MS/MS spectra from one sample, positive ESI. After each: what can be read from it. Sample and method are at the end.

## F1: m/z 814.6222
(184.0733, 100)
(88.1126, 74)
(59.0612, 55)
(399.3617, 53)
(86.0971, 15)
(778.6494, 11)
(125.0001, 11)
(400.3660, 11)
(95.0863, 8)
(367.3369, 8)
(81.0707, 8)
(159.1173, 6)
Precursor loses HCl to 778.6494. Small ions: 159.1173 C12H15+, 95.0863 C7H11+, 88.1126 C5H14N+, 86.0971 C5H12N+, 81.0707 C6H9+, 59.0612 C2H7N2+. No formula scored well. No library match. Elutes at 722 s.

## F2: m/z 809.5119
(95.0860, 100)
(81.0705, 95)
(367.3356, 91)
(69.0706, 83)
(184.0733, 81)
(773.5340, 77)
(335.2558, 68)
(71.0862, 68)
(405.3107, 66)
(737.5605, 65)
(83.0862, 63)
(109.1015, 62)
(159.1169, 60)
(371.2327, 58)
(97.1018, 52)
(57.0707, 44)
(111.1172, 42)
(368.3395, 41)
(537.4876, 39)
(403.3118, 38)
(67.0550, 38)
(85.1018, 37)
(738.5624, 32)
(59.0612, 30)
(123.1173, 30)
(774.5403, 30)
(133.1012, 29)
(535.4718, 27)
Small ions: 159.1169 C12H15+, 133.1012 C10H13+, 123.1173 C9H15+, 111.1172 C8H15+, 109.1015 C8H13+, 97.1018 C7H13+, 95.0860 C7H11+, 85.1018 C6H13+, 83.0862 C6H11+, 81.0705 C6H9+, 71.0862 C5H11+, 69.0706 C5H9+, 67.0550 C5H7+, 59.0612 C2H7N2+, 57.0707 C4H9+. No formula scored well. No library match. Elutes at 771 s.

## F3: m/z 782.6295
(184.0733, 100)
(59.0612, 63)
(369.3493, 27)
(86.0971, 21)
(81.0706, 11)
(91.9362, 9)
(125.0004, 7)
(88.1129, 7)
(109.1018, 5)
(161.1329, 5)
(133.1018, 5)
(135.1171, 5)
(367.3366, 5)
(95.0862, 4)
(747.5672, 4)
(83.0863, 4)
Small ions: 161.1329 C12H17+, 109.1018 C8H13+, 88.1129 C5H14N+, 86.0971 C5H12N+, 81.0706 C6H9+, 59.0612 C2H7N2+. No formula scored well. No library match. Elutes at 606 s.

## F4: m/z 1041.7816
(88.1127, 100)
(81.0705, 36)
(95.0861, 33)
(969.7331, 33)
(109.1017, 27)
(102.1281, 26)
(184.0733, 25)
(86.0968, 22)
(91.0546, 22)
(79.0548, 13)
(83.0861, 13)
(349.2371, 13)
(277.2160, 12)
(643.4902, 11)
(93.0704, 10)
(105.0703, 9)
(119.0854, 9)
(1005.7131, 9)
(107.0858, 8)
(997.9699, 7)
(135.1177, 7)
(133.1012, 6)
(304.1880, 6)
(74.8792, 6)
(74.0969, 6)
Small ions: 135.1177 C10H15+, 133.1012 C10H13+, 119.0854 C9H11+, 109.1017 C8H13+, 107.0858 C8H11+, 105.0703 C8H9+, 102.1281 C6H16N+, 95.0861 C7H11+, 93.0704 C7H9+, 91.0546 C7H7+, 88.1127 C5H14N+, 86.0968 C5H12N+, 83.0861 C6H11+, 81.0705 C6H9+, 79.0548 C6H7+, 74.0969 C4H12N+. No formula scored well. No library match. Elutes at 646 s.

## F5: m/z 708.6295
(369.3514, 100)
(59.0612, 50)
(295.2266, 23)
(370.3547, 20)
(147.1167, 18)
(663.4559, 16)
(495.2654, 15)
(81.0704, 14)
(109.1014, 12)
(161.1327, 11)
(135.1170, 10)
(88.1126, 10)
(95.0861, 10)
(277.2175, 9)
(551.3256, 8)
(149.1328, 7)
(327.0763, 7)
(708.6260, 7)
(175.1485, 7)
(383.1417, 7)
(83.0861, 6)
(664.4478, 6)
C47H82NO3+; most likely C47H78O3 as [M+NH4]+. No structure assigned. Likely class: Steroids and steroid derivatives. A better scan would help confirm this. Elutes at 730 s.
Fragment ions: m/z 81.0704 C6H9+ | m/z 83.0861 C6H11+ | m/z 95.0861 C7H11+ | m/z 109.1014 C8H13+ | m/z 135.1170 C10H15+ | m/z 147.1167 C11H15+ | m/z 149.1328 C11H17+ | m/z 161.1327 C12H17+ | m/z 175.1485 C13H19+ | m/z 277.2175 C18H29O2+ | m/z 295.2266 C18H31O3+ | m/z 369.3514 C27H45+ | m/z 708.6260 C47H82NO3+ (precursor)

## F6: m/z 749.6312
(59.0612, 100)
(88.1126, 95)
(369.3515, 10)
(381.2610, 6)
Best ion formula, uncertain: C46H86ClN2O3+. This ion alone may not settle the call. Elutes at 800 s.
Fragment ions: m/z 59.0612 C2H7N2+ | m/z 88.1126 C5H14N+ | m/z 369.3515 C27H45+

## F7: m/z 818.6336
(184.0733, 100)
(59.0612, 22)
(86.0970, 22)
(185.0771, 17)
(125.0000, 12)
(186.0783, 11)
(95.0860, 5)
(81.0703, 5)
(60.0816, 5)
Small ions: 86.0970 C5H12N+, 59.0612 C2H7N2+. No formula scored well. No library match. Elutes at 629 s.

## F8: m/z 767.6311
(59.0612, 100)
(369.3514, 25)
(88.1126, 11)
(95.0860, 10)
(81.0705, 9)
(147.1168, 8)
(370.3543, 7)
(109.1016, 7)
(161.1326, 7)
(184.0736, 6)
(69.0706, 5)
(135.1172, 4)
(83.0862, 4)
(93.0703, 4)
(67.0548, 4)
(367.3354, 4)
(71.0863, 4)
Small ions: 161.1326 C12H17+, 147.1168 C11H15+, 109.1016 C8H13+, 95.0860 C7H11+, 88.1126 C5H14N+, 81.0705 C6H9+, 69.0706 C5H9+, 59.0612 C2H7N2+. No formula scored well. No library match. Elutes at 637 s.

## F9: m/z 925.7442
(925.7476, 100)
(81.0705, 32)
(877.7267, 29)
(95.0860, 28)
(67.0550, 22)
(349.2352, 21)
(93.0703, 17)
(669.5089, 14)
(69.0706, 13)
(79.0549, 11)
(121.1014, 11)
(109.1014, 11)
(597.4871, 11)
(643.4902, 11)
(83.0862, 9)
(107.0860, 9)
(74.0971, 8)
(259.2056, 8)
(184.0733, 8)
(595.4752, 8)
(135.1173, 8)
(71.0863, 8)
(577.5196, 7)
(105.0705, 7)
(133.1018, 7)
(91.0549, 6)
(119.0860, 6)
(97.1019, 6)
Small ions: 135.1173 C10H15+, 133.1018 C10H13+, 121.1014 C9H13+, 119.0860 C9H11+, 109.1014 C8H13+, 107.0860 C8H11+, 105.0705 C8H9+, 97.1019 C7H13+, 95.0860 C7H11+, 93.0703 C7H9+, 91.0549 C7H7+, 83.0862 C6H11+, 81.0705 C6H9+, 79.0549 C6H7+, 74.0971 C4H12N+, 71.0863 C5H11+, 69.0706 C5H9+, 67.0550 C5H7+. No formula scored well. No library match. Elutes at 725 s.

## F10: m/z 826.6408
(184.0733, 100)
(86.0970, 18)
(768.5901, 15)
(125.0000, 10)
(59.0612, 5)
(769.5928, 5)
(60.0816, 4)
Small ions: 86.0970 C5H12N+, 59.0612 C2H7N2+. No formula scored well. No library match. Elutes at 497 s.

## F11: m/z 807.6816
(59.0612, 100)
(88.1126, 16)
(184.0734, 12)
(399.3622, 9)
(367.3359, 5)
Small ions: 88.1126 C5H14N+, 59.0612 C2H7N2+. No formula scored well. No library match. Elutes at 673 s.

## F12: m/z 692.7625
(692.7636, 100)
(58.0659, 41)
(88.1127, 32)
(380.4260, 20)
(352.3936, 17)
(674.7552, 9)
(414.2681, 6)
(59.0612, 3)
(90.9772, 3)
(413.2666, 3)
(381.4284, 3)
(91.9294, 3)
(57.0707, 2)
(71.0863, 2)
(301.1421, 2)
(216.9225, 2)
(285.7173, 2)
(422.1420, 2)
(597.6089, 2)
Precursor loses H2O to 674.7552. Formula candidates: C47H98NO+ (score 0.80, explains 59%). If C47H98NO+: fragment formulas: 674.7552 C47H96N+, 380.4260 C26H54N+, 352.3936 C24H50N+, 88.1127 C5H14N+, 71.0863 C5H11+, 58.0659 C3H8N+, 57.0707 C4H9+. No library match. Elutes at 771 s.

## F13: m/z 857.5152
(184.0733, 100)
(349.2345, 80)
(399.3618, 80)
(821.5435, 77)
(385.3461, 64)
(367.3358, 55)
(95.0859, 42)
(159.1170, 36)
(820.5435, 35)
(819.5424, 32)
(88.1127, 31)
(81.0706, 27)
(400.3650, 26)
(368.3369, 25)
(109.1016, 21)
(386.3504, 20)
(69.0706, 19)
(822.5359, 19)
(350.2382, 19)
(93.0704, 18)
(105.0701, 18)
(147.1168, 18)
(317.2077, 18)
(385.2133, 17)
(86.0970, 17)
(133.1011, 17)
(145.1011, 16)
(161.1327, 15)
Precursor loses HCl to 821.5435. Small ions: 161.1327 C12H17+, 159.1170 C12H15+, 147.1168 C11H15+, 145.1011 C11H13+, 133.1011 C10H13+, 109.1016 C8H13+, 105.0701 C8H9+, 95.0859 C7H11+, 93.0704 C7H9+, 88.1127 C5H14N+, 86.0970 C5H12N+, 81.0706 C6H9+, 69.0706 C5H9+. No formula scored well. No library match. Elutes at 694 s.

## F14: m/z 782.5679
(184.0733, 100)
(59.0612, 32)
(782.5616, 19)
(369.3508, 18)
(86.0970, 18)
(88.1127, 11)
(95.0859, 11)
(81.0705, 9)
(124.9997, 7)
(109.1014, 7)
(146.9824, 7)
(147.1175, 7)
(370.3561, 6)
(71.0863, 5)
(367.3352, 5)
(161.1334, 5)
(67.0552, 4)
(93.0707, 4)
Best ion formula, uncertain: C44H81NO8P+. Likely class: Glycerophospholipids. Elutes at 628 s.
Fragment ions: m/z 67.0552 C5H7+ | m/z 71.0863 C5H11+ | m/z 81.0705 C6H9+ | m/z 86.0970 C5H12N+ | m/z 88.1127 C5H14N+ | m/z 93.0707 C7H9+ | m/z 95.0859 C7H11+ | m/z 109.1014 C8H13+ | m/z 124.9997 C2H6O4P+ | m/z 147.1175 C11H15+ | m/z 161.1334 C12H17+ | m/z 367.3352 C27H43+ | m/z 369.3508 C27H45+

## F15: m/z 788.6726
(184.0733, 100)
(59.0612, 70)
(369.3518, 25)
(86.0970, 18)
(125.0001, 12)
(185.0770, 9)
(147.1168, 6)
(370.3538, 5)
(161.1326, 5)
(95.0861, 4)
Small ions: 147.1168 C11H15+, 86.0970 C5H12N+, 59.0612 C2H7N2+. No formula scored well. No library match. Elutes at 645 s.

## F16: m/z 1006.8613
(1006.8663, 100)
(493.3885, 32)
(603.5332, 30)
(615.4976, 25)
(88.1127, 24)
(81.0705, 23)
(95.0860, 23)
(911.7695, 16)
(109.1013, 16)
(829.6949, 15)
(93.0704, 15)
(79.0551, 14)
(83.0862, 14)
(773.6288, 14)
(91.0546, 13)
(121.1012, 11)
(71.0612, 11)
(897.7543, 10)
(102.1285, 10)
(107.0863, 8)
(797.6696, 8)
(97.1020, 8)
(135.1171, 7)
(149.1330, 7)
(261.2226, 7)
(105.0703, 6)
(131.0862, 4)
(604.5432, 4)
Small ions: 149.1330 C11H17+, 135.1171 C10H15+, 131.0862 C10H11+, 121.1012 C9H13+, 109.1013 C8H13+, 107.0863 C8H11+, 105.0703 C8H9+, 102.1285 C6H16N+, 97.1020 C7H13+, 95.0860 C7H11+, 93.0704 C7H9+, 91.0546 C7H7+, 88.1127 C5H14N+, 83.0862 C6H11+, 81.0705 C6H9+, 79.0551 C6H7+, 71.0612 C3H7N2+. No formula scored well. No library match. Elutes at 701 s.

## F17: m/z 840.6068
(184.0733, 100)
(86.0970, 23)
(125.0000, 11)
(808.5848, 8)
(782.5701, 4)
Best ion formula, uncertain: C47H87NO9P+. Elutes at 453 s.
Fragment ions: m/z 86.0970 C5H12N+ | m/z 125.0000 C2H6O4P+ | m/z 782.5701 C44H81NO8P+ (loss of C3H6O) | m/z 808.5848 C46H83NO8P+ (loss of CH4O)

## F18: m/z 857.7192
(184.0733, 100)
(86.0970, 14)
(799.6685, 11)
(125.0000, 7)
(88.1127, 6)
Small ions: 88.1127 C5H14N+, 86.0970 C5H12N+. No formula scored well. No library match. Elutes at 646 s.

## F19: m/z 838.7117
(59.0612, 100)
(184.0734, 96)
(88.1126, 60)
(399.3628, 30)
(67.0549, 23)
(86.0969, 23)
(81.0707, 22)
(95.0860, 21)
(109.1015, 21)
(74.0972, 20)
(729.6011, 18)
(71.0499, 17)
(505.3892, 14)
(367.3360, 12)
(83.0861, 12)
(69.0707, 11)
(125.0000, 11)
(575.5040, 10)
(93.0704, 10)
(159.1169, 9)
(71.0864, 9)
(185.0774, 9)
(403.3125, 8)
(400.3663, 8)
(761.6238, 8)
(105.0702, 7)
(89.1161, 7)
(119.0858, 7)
Small ions: 159.1169 C12H15+, 119.0858 C9H11+, 109.1015 C8H13+, 105.0702 C8H9+, 95.0860 C7H11+, 93.0704 C7H9+, 88.1126 C5H14N+, 86.0969 C5H12N+, 83.0861 C6H11+, 81.0707 C6H9+, 74.0972 C4H12N+, 71.0864 C5H11+, 71.0499 C4H7O+, 69.0707 C5H9+, 67.0549 C5H7+, 59.0612 C2H7N2+. No formula scored well. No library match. Elutes at 674 s.

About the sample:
Organism or sample type: Homo sapiens
Sample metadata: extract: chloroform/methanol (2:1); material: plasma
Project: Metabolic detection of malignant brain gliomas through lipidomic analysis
